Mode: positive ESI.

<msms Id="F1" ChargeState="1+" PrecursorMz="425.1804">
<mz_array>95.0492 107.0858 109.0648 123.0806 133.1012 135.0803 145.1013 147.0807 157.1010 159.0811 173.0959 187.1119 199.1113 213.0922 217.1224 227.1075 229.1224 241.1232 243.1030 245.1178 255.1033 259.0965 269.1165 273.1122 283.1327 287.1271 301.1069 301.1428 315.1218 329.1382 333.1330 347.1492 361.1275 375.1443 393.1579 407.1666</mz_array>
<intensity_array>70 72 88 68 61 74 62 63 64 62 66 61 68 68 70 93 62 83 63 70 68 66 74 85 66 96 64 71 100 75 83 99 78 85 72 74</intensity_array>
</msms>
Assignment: Ion formula C21H29O9+; adduct and structure open. (p = 1.00). Elutes at 430 s.
Assigned peaks: 375.1443 = C20H23O7+ loss of CH6O2 | 361.1275 = C19H21O7+ loss of C2H8O2 | 347.1492 = C19H23O6+ loss of C2H6O3 | 333.1330 = C18H21O6+ loss of C3H8O3 | 329.1382 = C19H21O5+ loss of C2H8O4 | 301.1428 = C18H21O4+ loss of C3H8O5 | 287.1271 = C17H19O4+ loss of C4H10O5 | 283.1327 = C18H19O3+ loss of C3H10O6 | 273.1122 = C16H17O4+ loss of C5H12O5 | 259.0965 = C15H15O4+ loss of C6H14O5 | 245.1178 = C15H17O3+ loss of C6H12O6 | 241.1232 = C16H17O2+ loss of C5H12O7 | 229.1224 = C15H17O2+ loss of C6H12O7 | 227.1075 = C15H15O2+ loss of C6H14O7 | 217.1224 = C14H17O2+ | 213.0922 = C14H13O2+ | 199.1113 = C14H15O+ | 187.1119 = C13H15O+ | 173.0959 = C12H13O+ | 159.0811 = C11H11O+ | 157.1010 = C12H13+ | 147.0807 = C10H11O+ | 145.1013 = C11H13+ | 135.0803 = C9H11O+ | 133.1012 = C10H13+ | 123.0806 = C8H11O+ | 109.0648 = C7H9O+ | 107.0858 = C8H11+ | 95.0492 = C6H7O+

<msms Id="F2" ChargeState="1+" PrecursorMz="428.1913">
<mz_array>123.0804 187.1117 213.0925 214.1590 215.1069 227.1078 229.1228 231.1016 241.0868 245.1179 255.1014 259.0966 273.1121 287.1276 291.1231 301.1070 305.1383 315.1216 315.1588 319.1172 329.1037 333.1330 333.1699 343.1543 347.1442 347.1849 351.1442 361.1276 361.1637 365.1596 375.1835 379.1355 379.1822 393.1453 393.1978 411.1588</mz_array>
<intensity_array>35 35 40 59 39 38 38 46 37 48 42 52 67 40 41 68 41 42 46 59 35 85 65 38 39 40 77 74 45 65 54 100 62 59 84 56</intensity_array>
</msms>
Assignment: Ion formula C20H30NO9+; adduct and structure open. (p = 1.00). Elutes at 426 s.
Assigned peaks: 365.1596 = C19H25O7+ loss of CH5NO2 | 361.1276 = C19H21O7+ loss of CH9NO2 | 351.1442 = C18H23O7+ loss of C2H7NO2 | 333.1699 = C19H25O5+ loss of CH5NO4 | 333.1330 = C18H21O6+ loss of C2H9NO3 | 319.1172 = C17H19O6+ loss of C3H11NO3 | 315.1588 = C19H23O4+ loss of CH7NO5 | 305.1383 = C17H21O5+ loss of C3H9NO4 | 301.1070 = C17H17O5+ loss of C3H13NO4 | 291.1231 = C16H19O5+ loss of C4H11NO4 | 287.1276 = C17H19O4+ loss of C3H11NO5 | 245.1179 = C15H17O3+ loss of C5H13NO6 | 231.1016 = C14H15O3+ loss of C6H15NO6 | 229.1228 = C15H17O2+ loss of C5H13NO7 | 227.1078 = C15H15O2+ | 215.1069 = C14H15O2+ | 214.1590 = C15H20N+ | 187.1117 = C13H15O+ | 123.0804 = C8H11O+

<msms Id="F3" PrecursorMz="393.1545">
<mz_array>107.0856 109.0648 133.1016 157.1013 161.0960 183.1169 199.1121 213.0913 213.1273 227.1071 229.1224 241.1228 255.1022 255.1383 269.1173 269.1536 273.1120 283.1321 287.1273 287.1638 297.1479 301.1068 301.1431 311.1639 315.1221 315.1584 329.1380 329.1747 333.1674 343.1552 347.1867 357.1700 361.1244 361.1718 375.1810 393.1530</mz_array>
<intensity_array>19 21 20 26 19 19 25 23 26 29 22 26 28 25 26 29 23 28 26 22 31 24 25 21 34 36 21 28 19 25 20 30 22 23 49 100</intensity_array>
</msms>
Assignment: Ion C20H25O8+, likely [M+H]+ of C20H24O8; structure open. (p = 0.85). Elutes at 426 s.
Assigned peaks: 393.1530 = C20H25O8+ (precursor) | 329.1380 = C19H21O5+ loss of CH2O2 + H2O | 315.1584 = C19H23O4+ loss of CH2O4 | 315.1221 = C18H19O5+ loss of C2H6O3 | 301.1431 = C18H21O4+ loss of C2H4O4 | 301.1068 = C17H17O5+ loss of C3H8O3 | 297.1479 = C19H21O3+ loss of CH4O5 | 287.1638 = C18H23O3+ loss of C2H2O5 | 287.1273 = C17H19O4+ loss of C3H6O4 | 283.1321 = C18H19O3+ loss of C2H6O5 | 273.1120 = C16H17O4+ loss of C4H8O4 | 269.1536 = C18H21O2+ loss of C2H4O6 | 269.1173 = C17H17O3+ loss of C3H8O5 | 255.1383 = C17H19O2+ loss of C3H6O6 | 255.1022 = C16H15O3+ loss of C4H10O5 | 241.1228 = C16H17O2+ loss of C4H8O6 | 229.1224 = C15H17O2+ loss of C5H8O6 | 227.1071 = C15H15O2+ loss of C5H10O6 | 213.1273 = C15H17O+ loss of C5H8O7 | 213.0913 = C14H13O2+ loss of C6H12O6 | 199.1121 = C14H15O+ loss of C6H10O7 | 183.1169 = C14H15+ | 161.0960 = C11H13O+ | 157.1013 = C12H13+ | 133.1016 = C10H13+ | 109.0648 = C7H9O+ | 107.0856 = C8H11+

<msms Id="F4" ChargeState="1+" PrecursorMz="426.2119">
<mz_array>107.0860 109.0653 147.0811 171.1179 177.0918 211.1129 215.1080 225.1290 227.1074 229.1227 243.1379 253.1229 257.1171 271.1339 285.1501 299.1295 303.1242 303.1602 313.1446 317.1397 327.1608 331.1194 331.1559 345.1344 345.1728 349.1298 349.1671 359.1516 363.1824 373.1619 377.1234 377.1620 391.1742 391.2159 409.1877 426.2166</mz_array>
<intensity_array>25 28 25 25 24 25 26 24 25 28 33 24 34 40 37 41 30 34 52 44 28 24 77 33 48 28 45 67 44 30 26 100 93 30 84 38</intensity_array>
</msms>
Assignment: Ion C21H32NO8+, likely [M+NH4]+ of C21H28O8; structure open. Elutes at 450 s.

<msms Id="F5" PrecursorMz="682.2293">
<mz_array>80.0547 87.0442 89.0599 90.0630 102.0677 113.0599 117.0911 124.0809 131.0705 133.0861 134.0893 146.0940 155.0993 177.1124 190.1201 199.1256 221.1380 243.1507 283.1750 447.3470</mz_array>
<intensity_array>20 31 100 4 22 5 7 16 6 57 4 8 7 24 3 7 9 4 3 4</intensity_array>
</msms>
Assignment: Low-mass fragments fit 133.0861 C6H13O3+, 131.0705 C6H11O3+, 117.0911 C6H13O2+, 113.0599 C6H9O2+, 89.0599 C4H9O2+, 87.0442 C4H7O2+. Often a marker: 133.0861 (polyethylene glycol unit), 89.0599 (polyethylene glycol unit); isomers are possible. Elutes at 440 s.

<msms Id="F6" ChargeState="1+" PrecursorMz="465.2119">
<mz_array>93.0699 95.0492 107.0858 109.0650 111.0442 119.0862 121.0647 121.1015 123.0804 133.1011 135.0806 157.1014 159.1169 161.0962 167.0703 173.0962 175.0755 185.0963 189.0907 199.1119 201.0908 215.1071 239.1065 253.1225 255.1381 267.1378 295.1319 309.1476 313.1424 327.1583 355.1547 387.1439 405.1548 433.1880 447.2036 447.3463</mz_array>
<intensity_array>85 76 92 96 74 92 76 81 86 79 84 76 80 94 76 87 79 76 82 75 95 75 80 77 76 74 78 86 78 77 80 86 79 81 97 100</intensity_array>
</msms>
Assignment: Best ion formula, uncertain: C24H33O9+. (p = 0.84). Elutes at 452 s.
Candidates for C24H32O9 [M+H]+, with the chance of each: Renillafoulin A, CC(=O)OC1CCC(C)=CC2OC(=O)C(C)C2(O)C(OC(C)=O)C2C(C)(O)C(=O)C=CC12C (0.13) | C=C1CC2(O)OC(=O)C(C)=C2C(OC(C)=O)C(OC(C)=O)C2(C)CCC(O2)C(C)CCC1=O (0.05) | something else (0.82)
Assigned peaks: 405.1548 = C21H25O8+ loss of C3H8O | 387.1439 = C21H23O7+ loss of C3H10O2 | 355.1547 = C21H23O5+ loss of C3H10O4 | 327.1583 = C20H23O4+ loss of C4H10O5 | 267.1378 = C18H19O2+ loss of C6H14O7 | 255.1381 = C17H19O2+ | 253.1225 = C17H17O2+ | 239.1065 = C16H15O2+ | 215.1071 = C14H15O2+ | 201.0908 = C13H13O2+ | 199.1119 = C14H15O+ | 189.0907 = C12H13O2+ | 185.0963 = C13H13O+ | 175.0755 = C11H11O2+ | 173.0962 = C12H13O+ | 167.0703 = C9H11O3+ | 161.0962 = C11H13O+ | 159.1169 = C12H15+ | 157.1014 = C12H13+ | 135.0806 = C9H11O+ | 133.1011 = C10H13+ | 123.0804 = C8H11O+ | 121.1015 = C9H13+ | 121.0647 = C8H9O+ | 119.0862 = C9H11+ | 111.0442 = C6H7O2+ | 109.0650 = C7H9O+ | 107.0858 = C8H11+ | 95.0492 = C6H7O+ | 93.0699 = C7H9+

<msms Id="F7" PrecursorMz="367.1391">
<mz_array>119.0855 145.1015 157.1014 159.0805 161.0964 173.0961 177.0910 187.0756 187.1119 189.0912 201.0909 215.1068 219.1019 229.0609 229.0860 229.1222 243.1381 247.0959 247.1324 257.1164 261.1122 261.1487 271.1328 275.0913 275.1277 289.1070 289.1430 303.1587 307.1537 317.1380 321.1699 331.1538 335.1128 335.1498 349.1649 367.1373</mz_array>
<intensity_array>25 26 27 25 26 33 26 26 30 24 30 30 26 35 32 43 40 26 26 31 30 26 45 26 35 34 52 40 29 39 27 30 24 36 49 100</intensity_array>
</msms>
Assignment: Best ion formula, uncertain: C18H23O8+. (p = 0.88). Elutes at 426 s.
Assigned peaks: 367.1373 = C18H23O8+ (precursor) | 335.1128 = C17H19O7+ loss of CH4O | 289.1430 = C17H21O4+ loss of CH2O4 | 289.1070 = C16H17O5+ loss of C2H6O3 | 275.1277 = C16H19O4+ loss of C2H4O4 | 275.0913 = C15H15O5+ loss of C3H8O3 | 271.1328 = C17H19O3+ loss of CH4O5 | 261.1487 = C16H21O3+ loss of C2H2O5 | 261.1122 = C15H17O4+ loss of C3H6O4 | 247.1324 = C15H19O3+ loss of C3H4O5 | 247.0959 = C14H15O4+ loss of C4H8O4 | 243.1381 = C16H19O2+ loss of C2H4O6 | 229.1222 = C15H17O2+ loss of C3H6O6 | 229.0860 = C14H13O3+ loss of C4H10O5 | 219.1019 = C13H15O3+ loss of C5H8O5 | 215.1068 = C14H15O2+ loss of C4H8O6 | 201.0909 = C13H13O2+ loss of C5H10O6 | 189.0912 = C12H13O2+ loss of C6H10O6 | 187.1119 = C13H15O+ loss of C5H8O7 | 187.0756 = C12H11O2+ loss of C6H12O6 | 177.0910 = C11H13O2+ loss of C7H10O6 | 173.0961 = C12H13O+ loss of C6H10O7 | 161.0964 = C11H13O+ | 159.0805 = C11H11O+ | 157.1014 = C12H13+ | 145.1015 = C11H13+ | 119.0855 = C9H11+

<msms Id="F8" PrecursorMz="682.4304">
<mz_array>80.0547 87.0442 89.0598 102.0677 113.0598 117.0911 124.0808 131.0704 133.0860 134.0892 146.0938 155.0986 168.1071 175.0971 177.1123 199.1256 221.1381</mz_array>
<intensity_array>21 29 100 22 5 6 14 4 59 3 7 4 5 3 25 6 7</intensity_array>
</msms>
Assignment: Low-mass fragments fit 133.0860 C6H13O3+, 117.0911 C6H13O2+, 89.0598 C4H9O2+, 87.0442 C4H7O2+. Often a marker: 133.0860 (polyethylene glycol unit), 89.0598 (polyethylene glycol unit); isomers are possible. Elutes at 440 s.

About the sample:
Source given for the study: environmental samples
Mass spectrometer: Q-Exactive
Preparation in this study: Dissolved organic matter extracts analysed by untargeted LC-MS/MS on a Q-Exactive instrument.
Method: Q-Exactive LC-MS/MS
Material: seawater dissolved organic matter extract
Study: DOM Scripps Pier - 02162016
Keywords: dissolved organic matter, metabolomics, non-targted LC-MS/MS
